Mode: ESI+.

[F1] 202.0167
BIG PEAKS (30-100%): 202.0173 [precursor] 184.0057 [C7H6NO3S+ (loss of H2O)]. MID-SIZE PEAKS (5-30%): 172.0054 155.9748 120.0812 86.0971 153.9968 [C6H4NO2S+ (loss of CH4O2)]. SMALL PEAKS (0-5%): 185.0115 175.1179 130.0000 173.9896 172.0610 129.1025 111.9855 [C4H2NOS+ (loss of C3H6O3)] 181.0945 157.0954 152.0400 186.0027 100.0393 [C4H6NO2+] 130.9960 191.1170 87.1024 110.0754 131.0497 144.1017 147.1187 192.1234 199.0133 140.1062 158.0932 177.9753 184.0772 199.1738 160.9742 160.9979 196.0134.
Annotation: Tentative composition C7H8NO4S+. It comes off at 3.2 min.

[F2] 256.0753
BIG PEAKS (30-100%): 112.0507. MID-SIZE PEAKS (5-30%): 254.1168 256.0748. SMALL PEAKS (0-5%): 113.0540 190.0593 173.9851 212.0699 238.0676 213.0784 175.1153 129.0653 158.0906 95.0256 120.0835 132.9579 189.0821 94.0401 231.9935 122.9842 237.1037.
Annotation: Low-mass fragments fit 112.0507 C4H6N3O+. Formula candidates: C10H14N3O3S+, score 0.41. It comes off at 3.2 min.

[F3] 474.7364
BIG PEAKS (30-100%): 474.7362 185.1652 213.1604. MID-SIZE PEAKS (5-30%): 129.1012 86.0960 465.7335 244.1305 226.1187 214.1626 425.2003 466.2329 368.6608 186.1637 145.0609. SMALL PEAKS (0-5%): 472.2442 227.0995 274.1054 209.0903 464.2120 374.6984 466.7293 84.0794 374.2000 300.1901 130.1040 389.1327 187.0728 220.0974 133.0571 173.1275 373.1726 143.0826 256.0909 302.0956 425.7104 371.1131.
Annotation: Low-mass fragments fit 145.0609 C5H9N2O3+, 86.0960 C5H12N+. It comes off at 3.2 min.

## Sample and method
Mass spectrometer: maXis
Sample metadata: run type: pooled QC
Study: CalTech murine model autism study
MassIVE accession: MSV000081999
